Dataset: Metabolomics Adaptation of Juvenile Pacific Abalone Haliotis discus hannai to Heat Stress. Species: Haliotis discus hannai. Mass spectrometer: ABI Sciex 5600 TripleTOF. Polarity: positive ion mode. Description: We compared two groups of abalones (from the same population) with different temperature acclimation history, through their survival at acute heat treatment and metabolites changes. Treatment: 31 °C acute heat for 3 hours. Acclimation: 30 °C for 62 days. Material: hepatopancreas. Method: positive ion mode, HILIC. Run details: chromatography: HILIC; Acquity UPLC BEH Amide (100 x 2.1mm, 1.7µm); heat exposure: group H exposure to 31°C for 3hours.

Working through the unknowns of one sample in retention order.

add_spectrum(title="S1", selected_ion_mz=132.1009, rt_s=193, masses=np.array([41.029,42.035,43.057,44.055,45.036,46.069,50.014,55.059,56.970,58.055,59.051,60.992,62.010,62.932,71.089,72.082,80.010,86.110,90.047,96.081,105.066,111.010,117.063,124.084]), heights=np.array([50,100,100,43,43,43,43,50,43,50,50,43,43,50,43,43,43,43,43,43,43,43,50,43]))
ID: Best ion formula, uncertain: C6H14NO2+. Some main peaks are unassigned, so the spectrum may be mixed.

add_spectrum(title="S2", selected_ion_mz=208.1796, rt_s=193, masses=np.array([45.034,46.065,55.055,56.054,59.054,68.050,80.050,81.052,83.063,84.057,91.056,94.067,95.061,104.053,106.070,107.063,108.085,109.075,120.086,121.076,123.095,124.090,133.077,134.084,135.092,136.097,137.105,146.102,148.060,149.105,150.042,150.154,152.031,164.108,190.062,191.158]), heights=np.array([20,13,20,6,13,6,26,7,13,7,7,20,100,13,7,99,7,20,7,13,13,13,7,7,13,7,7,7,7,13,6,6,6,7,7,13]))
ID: Best ion formula, uncertain: C12H22N3+.

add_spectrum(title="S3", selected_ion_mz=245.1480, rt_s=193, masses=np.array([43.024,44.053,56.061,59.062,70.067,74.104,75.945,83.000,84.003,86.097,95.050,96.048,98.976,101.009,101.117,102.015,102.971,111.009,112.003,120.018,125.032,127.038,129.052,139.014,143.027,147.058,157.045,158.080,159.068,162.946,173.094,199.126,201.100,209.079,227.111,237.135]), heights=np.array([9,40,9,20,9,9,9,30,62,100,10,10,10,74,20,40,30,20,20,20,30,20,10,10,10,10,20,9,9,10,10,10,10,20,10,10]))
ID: Fragments with one fitting formula: 86.097 C5H12N+, 59.062 C2H7N2+.

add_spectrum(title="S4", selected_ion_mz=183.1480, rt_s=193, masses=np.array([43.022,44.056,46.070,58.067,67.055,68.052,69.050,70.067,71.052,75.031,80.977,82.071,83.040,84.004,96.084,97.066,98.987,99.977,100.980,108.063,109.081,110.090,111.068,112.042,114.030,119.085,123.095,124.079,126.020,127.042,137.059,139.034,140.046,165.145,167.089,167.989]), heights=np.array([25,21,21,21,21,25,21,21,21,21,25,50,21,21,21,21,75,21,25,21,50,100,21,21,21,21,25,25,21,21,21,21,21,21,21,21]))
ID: Fragments with one fitting formula: 58.067 C3H8N+.

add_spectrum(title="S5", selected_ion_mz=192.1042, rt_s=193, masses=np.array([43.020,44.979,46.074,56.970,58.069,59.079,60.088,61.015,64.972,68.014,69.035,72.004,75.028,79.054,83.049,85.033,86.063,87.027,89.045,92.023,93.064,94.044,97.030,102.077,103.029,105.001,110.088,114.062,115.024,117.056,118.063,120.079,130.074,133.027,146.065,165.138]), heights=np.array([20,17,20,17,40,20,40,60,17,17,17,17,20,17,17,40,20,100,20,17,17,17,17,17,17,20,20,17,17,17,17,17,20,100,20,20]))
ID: Mass differences fit C2H6O to 146.065. Fragments with one fitting formula: 69.035 C4H5O+, 68.014 C3H2NO+.

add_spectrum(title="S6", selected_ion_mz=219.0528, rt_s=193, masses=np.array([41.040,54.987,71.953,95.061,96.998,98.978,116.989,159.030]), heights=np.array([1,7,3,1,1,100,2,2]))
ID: Reads as metal adduct ion.

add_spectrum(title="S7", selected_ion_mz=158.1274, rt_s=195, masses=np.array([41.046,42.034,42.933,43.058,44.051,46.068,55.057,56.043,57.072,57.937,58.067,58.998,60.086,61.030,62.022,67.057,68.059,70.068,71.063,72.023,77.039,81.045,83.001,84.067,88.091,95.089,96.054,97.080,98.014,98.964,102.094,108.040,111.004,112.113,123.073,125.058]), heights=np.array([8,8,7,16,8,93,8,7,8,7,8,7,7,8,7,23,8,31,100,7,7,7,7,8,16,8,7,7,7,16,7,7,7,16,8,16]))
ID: Fragments with one fitting formula: 42.034 C2H4N+.

add_spectrum(title="S8", selected_ion_mz=250.0791, rt_s=195, masses=np.array([43.019,53.040,55.055,57.033,59.050,74.091,75.026,81.038,82.996,98.057,101.067,111.046,114.089,133.053,134.036,150.031,161.045,162.077,163.086,166.069,168.148,171.105,174.044,175.056,176.044,177.139,178.071,179.050,179.232,181.100,186.027,190.050,191.084,192.086,204.086,232.122]), heights=np.array([21,9,9,9,21,10,9,9,9,10,21,10,10,31,100,10,31,10,9,9,9,9,9,10,9,9,99,9,9,9,9,9,21,9,21,10]), assignment=["C2H3O+","C4H5+","C4H7+","C3H5O+","C3H7O+","","","","","C3H9NNaO+","","C6H7O2+","","","C6H4N3O+","C6H4N3O2+","","C6H12NO4+ loss of C3HN2Na","C7H12N2NaO+ loss of C2HNO3","","","","","","C6H7N3NaO2+ loss of C3H6O2","","","","","C9H13N2O2+ loss of NNaO2","","C8H9NNaO3+ loss of CH4N2O","","","",""])
ID: Tentatively Deoxycytidine, N=c1ccn(C2CC(O)C(CO)O2)c(O)n1 or a related isomer (C9H13N3O4, [M+Na]+). This ion alone may not settle the call.

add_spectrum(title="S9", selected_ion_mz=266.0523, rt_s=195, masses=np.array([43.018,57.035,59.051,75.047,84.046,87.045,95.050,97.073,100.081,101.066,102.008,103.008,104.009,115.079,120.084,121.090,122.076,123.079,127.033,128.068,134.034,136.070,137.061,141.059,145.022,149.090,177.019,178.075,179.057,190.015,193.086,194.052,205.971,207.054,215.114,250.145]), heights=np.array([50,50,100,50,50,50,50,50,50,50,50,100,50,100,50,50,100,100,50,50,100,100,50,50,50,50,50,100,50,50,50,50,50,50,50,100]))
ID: The ion is C9H13KN3O4+. This ion alone may not settle the call.

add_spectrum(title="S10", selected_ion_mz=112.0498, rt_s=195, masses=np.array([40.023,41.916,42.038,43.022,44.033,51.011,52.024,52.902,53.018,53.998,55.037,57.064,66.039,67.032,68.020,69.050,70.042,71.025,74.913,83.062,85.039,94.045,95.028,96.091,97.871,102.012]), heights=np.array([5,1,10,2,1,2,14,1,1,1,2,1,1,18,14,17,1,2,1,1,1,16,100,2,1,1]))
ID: Best ion formula, uncertain: C4H6N3O+. Possibly formed in the source. Some main peaks are unassigned, so the spectrum may be mixed.

add_spectrum(title="S11", selected_ion_mz=228.0971, rt_s=195, masses=np.array([69.047,94.041,95.025,99.046,100.115,101.117,112.052,117.056]), heights=np.array([4,3,6,1,4,3,100,1]), assignment=["","","C4H3N2O+","","","","C4H6N3O+",""])
ID: Tentatively Deoxycytidine, N=c1ccn(C2CC(O)C(CO)O2)c(O)n1 (C9H13N3O4, [M+H]+).
Possible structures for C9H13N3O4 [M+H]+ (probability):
- Deoxycytidine, N=c1ccn(C2CC(O)C(CO)O2)c(O)n1 0.51
- CC1OC(n2ccc(N)nc2=O)C(O)C1O 0.03
- none of these 0.46

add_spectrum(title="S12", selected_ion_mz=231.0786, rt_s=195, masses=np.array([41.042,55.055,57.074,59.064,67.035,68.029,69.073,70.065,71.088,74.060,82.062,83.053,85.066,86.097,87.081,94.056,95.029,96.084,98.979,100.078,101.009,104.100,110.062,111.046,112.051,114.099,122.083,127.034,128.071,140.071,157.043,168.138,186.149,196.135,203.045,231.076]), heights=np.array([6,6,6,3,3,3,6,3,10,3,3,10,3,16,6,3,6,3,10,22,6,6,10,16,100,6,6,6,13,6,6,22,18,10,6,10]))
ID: Fragments with one fitting formula: 100.078 C5H10NO+, 86.097 C5H12N+, 71.088 C5H11+, 55.055 C4H7+.

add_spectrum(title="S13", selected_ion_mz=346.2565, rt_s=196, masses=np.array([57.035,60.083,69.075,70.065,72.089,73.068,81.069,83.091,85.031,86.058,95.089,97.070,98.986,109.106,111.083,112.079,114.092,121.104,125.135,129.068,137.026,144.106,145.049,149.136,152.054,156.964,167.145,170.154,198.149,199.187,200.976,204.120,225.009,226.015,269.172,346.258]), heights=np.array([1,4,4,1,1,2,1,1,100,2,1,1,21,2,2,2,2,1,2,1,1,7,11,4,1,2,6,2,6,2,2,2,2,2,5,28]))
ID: Best ion formula, uncertain: C18H36NO5+. The call may need more than this one scan. Some main peaks are unassigned, so the spectrum may be mixed.

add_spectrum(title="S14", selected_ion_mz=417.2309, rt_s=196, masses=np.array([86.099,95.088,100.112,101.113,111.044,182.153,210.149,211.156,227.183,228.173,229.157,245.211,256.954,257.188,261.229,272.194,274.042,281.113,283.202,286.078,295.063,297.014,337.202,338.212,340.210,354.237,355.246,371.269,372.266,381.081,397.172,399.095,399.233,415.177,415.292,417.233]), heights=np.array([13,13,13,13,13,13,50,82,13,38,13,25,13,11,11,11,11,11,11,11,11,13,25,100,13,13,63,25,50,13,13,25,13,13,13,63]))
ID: Fragments with one fitting formula: 100.112 C6H14N+, 86.099 C5H12N+.

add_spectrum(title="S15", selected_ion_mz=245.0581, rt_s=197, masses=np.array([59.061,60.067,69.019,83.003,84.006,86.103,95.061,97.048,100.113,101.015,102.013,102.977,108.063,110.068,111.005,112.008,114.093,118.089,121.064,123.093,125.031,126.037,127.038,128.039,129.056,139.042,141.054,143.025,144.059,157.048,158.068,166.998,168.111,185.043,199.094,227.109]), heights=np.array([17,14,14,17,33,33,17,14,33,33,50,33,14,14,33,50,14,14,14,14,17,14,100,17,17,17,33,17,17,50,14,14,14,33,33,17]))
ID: Fragments with one fitting formula: 59.061 C2H7N2+.

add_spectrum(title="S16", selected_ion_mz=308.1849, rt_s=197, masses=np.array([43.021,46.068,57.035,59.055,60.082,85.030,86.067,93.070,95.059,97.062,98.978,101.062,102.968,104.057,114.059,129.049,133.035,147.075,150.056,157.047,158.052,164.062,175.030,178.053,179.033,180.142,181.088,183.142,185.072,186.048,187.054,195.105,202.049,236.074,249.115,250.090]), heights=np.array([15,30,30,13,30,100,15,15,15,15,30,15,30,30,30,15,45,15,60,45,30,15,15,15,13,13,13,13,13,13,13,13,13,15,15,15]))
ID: Best ion formula, uncertain: C17H26NO4+. Some main peaks are unassigned, so the spectrum may be mixed.
